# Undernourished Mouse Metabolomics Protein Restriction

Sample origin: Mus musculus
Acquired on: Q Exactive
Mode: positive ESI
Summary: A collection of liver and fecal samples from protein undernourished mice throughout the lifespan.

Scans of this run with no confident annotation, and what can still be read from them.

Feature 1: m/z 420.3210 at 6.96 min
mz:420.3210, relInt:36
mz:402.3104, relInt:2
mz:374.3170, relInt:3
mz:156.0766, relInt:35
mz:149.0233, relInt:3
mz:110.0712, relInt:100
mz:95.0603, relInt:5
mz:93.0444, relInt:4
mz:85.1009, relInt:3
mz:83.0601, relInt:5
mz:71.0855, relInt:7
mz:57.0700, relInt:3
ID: Tentatively the lipid FA 18:1 amide of histidine (C24H41N3O3, [M+H]+).
Peak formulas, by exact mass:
420.3210 precursor
156.0766 C6H10N3O2+
110.0712 C5H8N3+
95.0603 C5H7N2+
83.0601 C4H7N2+
71.0855 C5H11+

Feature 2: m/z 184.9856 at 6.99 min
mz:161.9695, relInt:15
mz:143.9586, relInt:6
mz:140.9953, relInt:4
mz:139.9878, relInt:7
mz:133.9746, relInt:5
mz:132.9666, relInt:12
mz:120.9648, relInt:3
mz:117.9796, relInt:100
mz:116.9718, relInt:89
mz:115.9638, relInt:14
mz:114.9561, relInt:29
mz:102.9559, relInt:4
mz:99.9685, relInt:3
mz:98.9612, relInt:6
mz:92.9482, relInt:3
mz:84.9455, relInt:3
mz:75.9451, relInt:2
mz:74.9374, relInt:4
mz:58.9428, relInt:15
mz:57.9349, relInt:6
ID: Likely inorganic or metal-containing ion.

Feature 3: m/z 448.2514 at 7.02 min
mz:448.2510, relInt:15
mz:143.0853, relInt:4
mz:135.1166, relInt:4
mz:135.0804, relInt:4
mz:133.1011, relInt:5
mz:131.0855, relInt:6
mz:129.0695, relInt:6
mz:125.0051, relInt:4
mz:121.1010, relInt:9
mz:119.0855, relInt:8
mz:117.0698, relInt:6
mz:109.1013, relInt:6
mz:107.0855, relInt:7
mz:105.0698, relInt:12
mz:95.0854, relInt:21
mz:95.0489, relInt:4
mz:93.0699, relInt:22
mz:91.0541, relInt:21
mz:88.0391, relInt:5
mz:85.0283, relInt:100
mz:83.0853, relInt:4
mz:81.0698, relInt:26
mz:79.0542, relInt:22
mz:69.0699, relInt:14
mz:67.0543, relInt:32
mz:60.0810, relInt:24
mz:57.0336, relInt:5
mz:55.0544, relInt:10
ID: Tentative formulas, best first: C25H38NO4S+ (100% of fragment height). Top candidate: [M+H]+ of C25H37NO4S. Under C25H38NO4S+: peaks explained: 143.0853 C11H11+, 135.0804 C9H11O+, 133.1011 C10H13+, 131.0855 C10H11+, 129.0695 C10H9+, 121.1010 C9H13+, 119.0855 C9H11+, 117.0698 C9H9+, 109.1013 C8H13+, 107.0855 C8H11+, 105.0698 C8H9+, 95.0854 C7H11+, 95.0489 C6H7O+, 93.0699 C7H9+, 91.0541 C7H7+, 88.0391 C3H6NO2+, 85.0283 C4H5O2+, 81.0698 C6H9+, 79.0542 C6H7+, 69.0699 C5H9+, 67.0543 C5H7+, 60.0810 C3H10N+, 57.0336 C3H5O+, 55.0544 C4H7+.

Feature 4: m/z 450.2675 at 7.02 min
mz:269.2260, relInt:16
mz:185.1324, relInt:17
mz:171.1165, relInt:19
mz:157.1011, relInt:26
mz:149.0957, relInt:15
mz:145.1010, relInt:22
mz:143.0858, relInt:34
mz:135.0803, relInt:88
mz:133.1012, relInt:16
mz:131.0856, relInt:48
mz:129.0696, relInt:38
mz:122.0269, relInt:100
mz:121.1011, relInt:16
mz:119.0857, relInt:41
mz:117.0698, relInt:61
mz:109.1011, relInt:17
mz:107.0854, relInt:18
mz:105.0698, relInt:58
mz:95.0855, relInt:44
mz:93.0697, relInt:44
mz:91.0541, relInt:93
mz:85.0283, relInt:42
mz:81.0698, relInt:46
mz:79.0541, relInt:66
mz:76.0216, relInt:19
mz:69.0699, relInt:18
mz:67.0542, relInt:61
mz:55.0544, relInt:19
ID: Tentative formulas, best first: C25H40NO4S+ (100% of fragment height). Under C25H40NO4S+: main product ions: 269.2260 C20H29+, 185.1324 C14H17+, 171.1165 C13H15+, 157.1011 C12H13+, 149.0957 C10H13O+, 145.1010 C11H13+, 143.0858 C11H11+, 135.0803 C9H11O+, 133.1012 C10H13+, 131.0856 C10H11+, 129.0696 C10H9+, 122.0269 C3H8NO2S+, 121.1011 C9H13+, 119.0857 C9H11+, 117.0698 C9H9+, 109.1011 C8H13+, 107.0854 C8H11+, 105.0698 C8H9+, 95.0855 C7H11+, 93.0697 C7H9+, 91.0541 C7H7+, 85.0283 C4H5O2+, 81.0698 C6H9+, 79.0541 C6H7+, 76.0216 C2H6NS+, 69.0699 C5H9+, 67.0542 C5H7+, 55.0544 C4H7+.

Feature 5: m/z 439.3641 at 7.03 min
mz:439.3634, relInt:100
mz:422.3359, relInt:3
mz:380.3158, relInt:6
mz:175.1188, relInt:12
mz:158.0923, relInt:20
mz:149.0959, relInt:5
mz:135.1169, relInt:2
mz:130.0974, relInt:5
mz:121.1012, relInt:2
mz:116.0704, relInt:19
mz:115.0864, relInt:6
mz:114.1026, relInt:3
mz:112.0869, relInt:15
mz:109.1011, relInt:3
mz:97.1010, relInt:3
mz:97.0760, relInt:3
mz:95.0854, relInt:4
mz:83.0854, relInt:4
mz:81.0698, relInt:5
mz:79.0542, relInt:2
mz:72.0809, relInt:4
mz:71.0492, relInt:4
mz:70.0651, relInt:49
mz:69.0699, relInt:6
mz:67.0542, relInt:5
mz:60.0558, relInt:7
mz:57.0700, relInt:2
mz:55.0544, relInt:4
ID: Tentatively the lipid FA 18:1 amide of arginine (C24H46N4O3, [M+H]+).
Peak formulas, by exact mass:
439.3634 precursor
422.3359 C24H44N3O3+ (loss of NH3)
380.3158 C23H42NO3+ (loss of CH5N3)
175.1188 C6H15N4O2+
158.0923 C6H12N3O2+
149.0959 C10H13O+
130.0974 C5H12N3O+
121.1012 C9H13+
116.0704 C5H10NO2+
115.0864 C5H11N2O+
114.1026 C5H12N3+
112.0869 C5H10N3+
109.1011 C8H13+
97.1010 C7H13+
97.0760 C5H9N2+
95.0854 C7H11+
83.0854 C6H11+
81.0698 C6H9+
79.0542 C6H7+
72.0809 C4H10N+
71.0492 C4H7O+
70.0651 C4H8N+
69.0699 C5H9+
67.0542 C5H7+
57.0700 C4H9+
55.0544 C4H7+

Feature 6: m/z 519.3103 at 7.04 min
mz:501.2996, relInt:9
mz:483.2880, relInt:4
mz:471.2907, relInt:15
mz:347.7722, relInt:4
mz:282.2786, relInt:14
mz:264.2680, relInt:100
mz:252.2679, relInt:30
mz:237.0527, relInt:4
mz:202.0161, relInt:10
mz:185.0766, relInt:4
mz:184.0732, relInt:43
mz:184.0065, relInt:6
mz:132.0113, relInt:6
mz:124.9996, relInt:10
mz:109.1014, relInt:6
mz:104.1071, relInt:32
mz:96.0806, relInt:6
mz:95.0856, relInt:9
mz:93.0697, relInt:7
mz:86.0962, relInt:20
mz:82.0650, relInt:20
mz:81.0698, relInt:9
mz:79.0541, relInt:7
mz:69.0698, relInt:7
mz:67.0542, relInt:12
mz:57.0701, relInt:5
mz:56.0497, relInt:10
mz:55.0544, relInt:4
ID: By mass alone: 109.1014 C8H13+, 104.1071 C5H14NO+, 96.0806 C6H10N+, 95.0856 C7H11+, 93.0697 C7H9+, 86.0962 C5H12N+, 82.0650 C5H8N+, 81.0698 C6H9+, 79.0541 C6H7+, 69.0698 C5H9+, 67.0542 C5H7+, 56.0497 C3H6N+.

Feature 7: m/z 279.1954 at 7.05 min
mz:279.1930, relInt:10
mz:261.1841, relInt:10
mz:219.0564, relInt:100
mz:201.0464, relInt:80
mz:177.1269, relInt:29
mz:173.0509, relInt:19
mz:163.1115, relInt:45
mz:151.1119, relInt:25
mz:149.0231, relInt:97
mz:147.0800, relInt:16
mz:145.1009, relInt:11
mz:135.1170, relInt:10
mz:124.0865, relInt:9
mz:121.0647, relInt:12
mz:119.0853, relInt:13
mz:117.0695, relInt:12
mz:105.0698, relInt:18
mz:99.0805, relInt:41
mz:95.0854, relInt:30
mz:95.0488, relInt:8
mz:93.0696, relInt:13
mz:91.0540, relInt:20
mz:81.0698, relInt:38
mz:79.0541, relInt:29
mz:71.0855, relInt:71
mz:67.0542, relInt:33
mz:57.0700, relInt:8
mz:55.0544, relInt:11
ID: Composition C17H27O3+; not identified further.
Peak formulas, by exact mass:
279.1930 precursor
261.1841 C17H25O2+ (loss of H2O)
177.1269 C12H17O+
163.1115 C11H15O+
151.1119 C10H15O+
147.0800 C10H11O+
145.1009 C11H13+
135.1170 C10H15+
121.0647 C8H9O+
119.0853 C9H11+
117.0695 C9H9+
105.0698 C8H9+
99.0805 C6H11O+
95.0854 C7H11+
95.0488 C6H7O+
93.0696 C7H9+
91.0540 C7H7+
81.0698 C6H9+
79.0541 C6H7+
71.0855 C5H11+
67.0542 C5H7+
57.0700 C4H9+
55.0544 C4H7+

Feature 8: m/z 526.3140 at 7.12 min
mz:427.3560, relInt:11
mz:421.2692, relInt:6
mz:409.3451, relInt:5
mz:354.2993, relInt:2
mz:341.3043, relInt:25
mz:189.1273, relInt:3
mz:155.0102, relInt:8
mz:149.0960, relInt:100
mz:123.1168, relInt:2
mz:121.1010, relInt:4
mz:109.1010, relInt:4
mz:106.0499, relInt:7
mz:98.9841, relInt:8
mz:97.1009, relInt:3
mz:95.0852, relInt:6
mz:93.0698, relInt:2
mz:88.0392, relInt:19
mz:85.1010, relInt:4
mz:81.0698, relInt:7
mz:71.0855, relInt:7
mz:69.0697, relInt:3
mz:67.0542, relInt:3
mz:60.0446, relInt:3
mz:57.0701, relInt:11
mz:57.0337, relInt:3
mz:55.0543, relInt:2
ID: Tentatively the lipid LPS 18:0 (C24H48NO9P, [M+H]+).
Peak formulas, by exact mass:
421.2692 C21H42O6P+
341.3043 C21H41O3+
155.0102 C3H8O5P+
149.0960 C10H13O+
121.1010 C9H13+
106.0499 C3H8NO3+
98.9841 H4O4P+
95.0852 C7H11+
88.0392 C3H6NO2+
81.0698 C6H9+
71.0855 C5H11+
57.0701 C4H9+

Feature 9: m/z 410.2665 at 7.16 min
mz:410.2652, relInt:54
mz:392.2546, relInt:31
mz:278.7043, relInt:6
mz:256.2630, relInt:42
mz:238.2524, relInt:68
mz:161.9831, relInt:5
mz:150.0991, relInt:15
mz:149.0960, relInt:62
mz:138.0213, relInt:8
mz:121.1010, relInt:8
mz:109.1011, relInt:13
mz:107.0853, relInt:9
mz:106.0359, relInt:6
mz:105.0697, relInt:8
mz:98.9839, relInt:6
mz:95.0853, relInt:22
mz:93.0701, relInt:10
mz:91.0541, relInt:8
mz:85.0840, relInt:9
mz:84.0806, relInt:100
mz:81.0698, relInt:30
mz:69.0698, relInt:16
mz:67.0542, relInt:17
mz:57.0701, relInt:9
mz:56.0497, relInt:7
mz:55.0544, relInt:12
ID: Tentative composition C19H41NO6P+.
Peak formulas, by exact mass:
410.2652 precursor
392.2546 C19H39NO5P+ (loss of H2O)
256.2630 C16H34NO+
238.2524 C16H32N+
149.0960 C10H13O+
121.1010 C9H13+
109.1011 C8H13+
107.0853 C8H11+
105.0697 C8H9+
98.9839 H4O4P+
95.0853 C7H11+
93.0701 C7H9+
91.0541 C7H7+
84.0806 C5H10N+
81.0698 C6H9+
69.0698 C5H9+
67.0542 C5H7+
57.0701 C4H9+
56.0497 C3H6N+
55.0544 C4H7+

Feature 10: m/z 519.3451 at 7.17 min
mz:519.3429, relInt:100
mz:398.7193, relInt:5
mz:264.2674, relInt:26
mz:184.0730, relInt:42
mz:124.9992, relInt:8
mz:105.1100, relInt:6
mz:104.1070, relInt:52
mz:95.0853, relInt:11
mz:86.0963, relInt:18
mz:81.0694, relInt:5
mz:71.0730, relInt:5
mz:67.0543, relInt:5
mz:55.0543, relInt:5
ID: By mass alone: 104.1070 C5H14NO+, 95.0853 C7H11+, 86.0963 C5H12N+, 81.0694 C6H9+, 67.0543 C5H7+, 55.0543 C4H7+.

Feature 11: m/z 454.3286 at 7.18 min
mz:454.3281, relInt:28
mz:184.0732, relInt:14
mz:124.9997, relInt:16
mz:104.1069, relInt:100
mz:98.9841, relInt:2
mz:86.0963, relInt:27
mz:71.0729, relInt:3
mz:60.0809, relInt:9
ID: Likely the lipid LPC O-14:0 (C22H48NO6P, [M+H]+).
Peak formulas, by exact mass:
454.3281 precursor
184.0732 C5H15NO4P+
124.9997 C2H6O4P+
104.1069 C5H14NO+
86.0963 C5H12N+
60.0809 C3H10N+

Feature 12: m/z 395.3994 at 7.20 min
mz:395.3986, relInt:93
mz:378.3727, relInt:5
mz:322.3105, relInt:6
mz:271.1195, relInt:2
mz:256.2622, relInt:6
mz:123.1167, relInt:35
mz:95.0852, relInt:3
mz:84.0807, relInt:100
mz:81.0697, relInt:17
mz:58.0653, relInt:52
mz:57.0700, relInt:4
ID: [M+H]+ of C25H50N2O; probably N-(2,2,6,6-tetramethylpiperidin-4-yl)hexadecanamide, CCCCCCCCCCCCCCCC(=O)NC1CC(C)(C)NC(C)(C)C1 or a near isomer. Likely class: Fatty Acyls.
Peak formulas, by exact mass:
395.3986 precursor
378.3727 C25H48NO+ (loss of NH3)
322.3105 C21H40NO+ (loss of C4H11N)
256.2622 C16H34NO+
123.1167 C9H15+
84.0807 C5H10N+
81.0697 C6H9+
58.0653 C3H8N+
57.0700 C4H9+
Structure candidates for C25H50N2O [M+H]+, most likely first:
N-(2,2,6,6-tetramethylpiperidin-4-yl)hexadecanamide, CCCCCCCCCCCCCCCC(=O)NC1CC(C)(C)NC(C)(C)C1, p=71%
not listed, p=29%

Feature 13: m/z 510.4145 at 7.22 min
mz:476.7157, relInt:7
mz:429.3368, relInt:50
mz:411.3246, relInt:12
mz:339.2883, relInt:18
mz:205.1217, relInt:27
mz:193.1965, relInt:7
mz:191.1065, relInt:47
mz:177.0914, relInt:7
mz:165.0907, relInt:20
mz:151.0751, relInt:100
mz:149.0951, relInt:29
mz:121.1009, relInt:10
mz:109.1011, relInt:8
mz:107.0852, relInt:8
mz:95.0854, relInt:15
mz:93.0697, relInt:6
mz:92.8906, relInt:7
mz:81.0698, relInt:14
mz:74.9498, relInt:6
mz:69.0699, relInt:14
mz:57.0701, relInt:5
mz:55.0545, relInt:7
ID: Tentative composition C30H56NO5+.
Peak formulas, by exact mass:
429.3368 C28H45O3+ (loss of C2H11NO2)
411.3246 C28H43O2+ (loss of C2H13NO3)
339.2883 C21H39O3+
205.1217 C13H17O2+
191.1065 C12H15O2+
177.0914 C11H13O2+
165.0907 C10H13O2+
151.0751 C9H11O2+
149.0951 C10H13O+
121.1009 C9H13+
109.1011 C8H13+
107.0852 C8H11+
95.0854 C7H11+
93.0697 C7H9+
81.0698 C6H9+
69.0699 C5H9+
57.0701 C4H9+
55.0545 C4H7+

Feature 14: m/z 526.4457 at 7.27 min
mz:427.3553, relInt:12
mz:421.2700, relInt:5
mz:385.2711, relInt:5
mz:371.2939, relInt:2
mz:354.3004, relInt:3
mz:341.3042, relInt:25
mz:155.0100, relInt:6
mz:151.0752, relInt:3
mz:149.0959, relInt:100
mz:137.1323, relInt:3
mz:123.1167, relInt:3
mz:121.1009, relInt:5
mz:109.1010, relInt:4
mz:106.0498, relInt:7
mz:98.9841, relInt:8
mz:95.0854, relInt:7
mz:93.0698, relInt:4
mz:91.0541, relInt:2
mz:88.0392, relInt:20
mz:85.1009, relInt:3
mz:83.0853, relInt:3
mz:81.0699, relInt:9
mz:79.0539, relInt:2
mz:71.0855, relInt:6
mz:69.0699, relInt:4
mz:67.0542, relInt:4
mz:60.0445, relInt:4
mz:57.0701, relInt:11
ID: Tentative formulas, best first: C31H60NO5+ (84% of fragment height). Under C31H60NO5+: fragment formulas: 427.3553 C29H47O2+, 341.3042 C21H41O3+, 149.0959 C10H13O+, 121.1009 C9H13+, 95.0854 C7H11+, 81.0699 C6H9+, 71.0855 C5H11+, 67.0542 C5H7+, 57.0701 C4H9+.

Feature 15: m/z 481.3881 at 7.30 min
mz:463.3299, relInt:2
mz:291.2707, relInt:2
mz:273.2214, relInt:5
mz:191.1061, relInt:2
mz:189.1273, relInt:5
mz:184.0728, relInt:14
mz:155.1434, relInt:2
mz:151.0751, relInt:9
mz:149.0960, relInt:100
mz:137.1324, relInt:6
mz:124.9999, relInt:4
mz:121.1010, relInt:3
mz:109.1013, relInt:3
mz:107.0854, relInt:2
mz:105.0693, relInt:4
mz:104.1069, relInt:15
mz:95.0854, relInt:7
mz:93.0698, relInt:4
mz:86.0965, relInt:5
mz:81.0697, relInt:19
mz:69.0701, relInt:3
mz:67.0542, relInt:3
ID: Tentative composition C29H53O5+. Another ion of the same compound would help confirm this.
Peak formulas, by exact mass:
189.1273 C13H17O+
184.0728 C9H12O4+•
151.0751 C9H11O2+
149.0960 C10H13O+
137.1324 C10H17+
95.0854 C7H11+
93.0698 C7H9+
81.0697 C6H9+

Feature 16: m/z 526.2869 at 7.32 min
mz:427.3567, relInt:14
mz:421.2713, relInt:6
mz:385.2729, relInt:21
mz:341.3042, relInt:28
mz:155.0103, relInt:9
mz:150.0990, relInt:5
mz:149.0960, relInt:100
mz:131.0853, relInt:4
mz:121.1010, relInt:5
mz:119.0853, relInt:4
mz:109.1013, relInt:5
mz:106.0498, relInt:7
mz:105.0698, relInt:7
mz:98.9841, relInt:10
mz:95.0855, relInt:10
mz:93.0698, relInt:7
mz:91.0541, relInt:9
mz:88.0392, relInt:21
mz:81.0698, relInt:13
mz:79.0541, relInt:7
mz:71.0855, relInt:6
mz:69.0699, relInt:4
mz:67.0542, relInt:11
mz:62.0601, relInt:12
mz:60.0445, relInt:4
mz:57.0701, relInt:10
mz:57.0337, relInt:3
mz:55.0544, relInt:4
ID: By mass alone: 149.0960 C10H13O+, 106.0498 C3H8NO3+, 105.0698 C8H9+, 95.0855 C7H11+, 93.0698 C7H9+, 91.0541 C7H7+, 88.0392 C3H6NO2+, 81.0698 C6H9+, 79.0541 C6H7+, 71.0855 C5H11+, 67.0542 C5H7+, 62.0601 C2H8NO+, 57.0701 C4H9+.

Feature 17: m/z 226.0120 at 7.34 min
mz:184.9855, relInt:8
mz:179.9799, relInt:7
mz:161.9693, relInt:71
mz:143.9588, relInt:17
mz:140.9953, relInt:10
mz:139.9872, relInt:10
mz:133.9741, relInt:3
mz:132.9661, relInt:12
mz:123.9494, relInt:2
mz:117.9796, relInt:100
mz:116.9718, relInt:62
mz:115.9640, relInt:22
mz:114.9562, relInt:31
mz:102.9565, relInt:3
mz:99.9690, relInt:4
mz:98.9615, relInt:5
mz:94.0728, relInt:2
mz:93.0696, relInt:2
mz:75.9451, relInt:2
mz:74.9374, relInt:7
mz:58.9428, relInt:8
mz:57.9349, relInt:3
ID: Likely inorganic or metal-containing ion.

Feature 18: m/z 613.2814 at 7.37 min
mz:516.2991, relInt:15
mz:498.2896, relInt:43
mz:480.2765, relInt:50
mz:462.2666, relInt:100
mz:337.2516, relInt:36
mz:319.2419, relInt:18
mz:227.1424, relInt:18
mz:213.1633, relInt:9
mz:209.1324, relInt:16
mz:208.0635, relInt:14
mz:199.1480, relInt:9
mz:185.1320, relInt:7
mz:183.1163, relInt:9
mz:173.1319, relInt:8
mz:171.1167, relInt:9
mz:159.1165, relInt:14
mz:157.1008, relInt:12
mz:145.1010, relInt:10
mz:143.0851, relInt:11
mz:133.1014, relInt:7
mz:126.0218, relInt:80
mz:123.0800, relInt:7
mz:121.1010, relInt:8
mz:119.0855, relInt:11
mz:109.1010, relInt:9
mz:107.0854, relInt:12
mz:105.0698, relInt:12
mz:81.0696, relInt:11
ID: Composition C26H49N2O10S2+; not identified further.
Peak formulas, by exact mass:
516.2991 C26H46NO7S+ (loss of H3NO3S)
498.2896 C23H48NO6S2+
227.1424 C16H19O+
213.1633 C16H21+
208.0635 C7H14NO4S+
199.1480 C15H19+
185.1320 C14H17+
183.1163 C14H15+
173.1319 C13H17+
171.1167 C13H15+
159.1165 C12H15+
157.1008 C12H13+
145.1010 C11H13+
143.0851 C11H11+
133.1014 C10H13+
126.0218 C2H8NO3S+
123.0800 C8H11O+
121.1010 C9H13+
119.0855 C9H11+
109.1010 C8H13+
107.0854 C8H11+
105.0698 C8H9+
81.0696 C6H9+

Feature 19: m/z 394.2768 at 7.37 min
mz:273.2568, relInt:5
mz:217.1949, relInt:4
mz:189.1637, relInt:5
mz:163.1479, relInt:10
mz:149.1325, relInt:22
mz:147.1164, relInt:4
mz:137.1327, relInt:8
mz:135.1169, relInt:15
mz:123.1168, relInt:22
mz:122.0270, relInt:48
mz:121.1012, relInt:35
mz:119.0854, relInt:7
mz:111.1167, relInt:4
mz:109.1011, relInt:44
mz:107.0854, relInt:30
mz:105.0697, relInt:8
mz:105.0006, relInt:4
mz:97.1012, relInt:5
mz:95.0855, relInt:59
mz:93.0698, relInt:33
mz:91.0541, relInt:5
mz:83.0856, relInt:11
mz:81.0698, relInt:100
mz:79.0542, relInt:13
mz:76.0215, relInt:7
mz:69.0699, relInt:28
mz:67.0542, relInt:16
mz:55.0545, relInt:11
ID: [M+H]+ of C23H39NO2S; best candidate, uncertain: S-geranylgeranyl-cysteine, CC(C)=CCCC(C)=CCCC(C)=CCCC(C)=CCSCC(N)C(=O)O. Likely class: Prenol lipids.
Peak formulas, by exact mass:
273.2568 C20H33+
217.1949 C16H25+
189.1637 C14H21+
163.1479 C12H19+
149.1325 C11H17+
137.1327 C10H17+
135.1169 C10H15+
123.1168 C9H15+
122.0270 C3H8NO2S+
121.1012 C9H13+
119.0854 C9H11+
109.1011 C8H13+
107.0854 C8H11+
105.0697 C8H9+
105.0006 C3H5O2S+
97.1012 C7H13+
95.0855 C7H11+
93.0698 C7H9+
91.0541 C7H7+
83.0856 C6H11+
81.0698 C6H9+
79.0542 C6H7+
76.0215 C2H6NS+
69.0699 C5H9+
67.0542 C5H7+
55.0545 C4H7+
Structure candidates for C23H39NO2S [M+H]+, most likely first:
S-geranylgeranyl-cysteine, CC(C)=CCCC(C)=CCCC(C)=CCCC(C)=CCSCC(N)C(=O)O, p=59%
CC(C)=CCCC(C)=CCC(C=C(C)CCC=C(C)C)SCC(N)C(=O)O, p=6%
CC(C)=CCCC(C)=CCCC(C)=CCCC(C)=CCNC(CS)C(=O)O, p=5%
CC(C)=CCCC(C)=CCCC(C)=CCCC(C)=CCOC(=O)C(N)CS, p=3%
not listed, p=27%
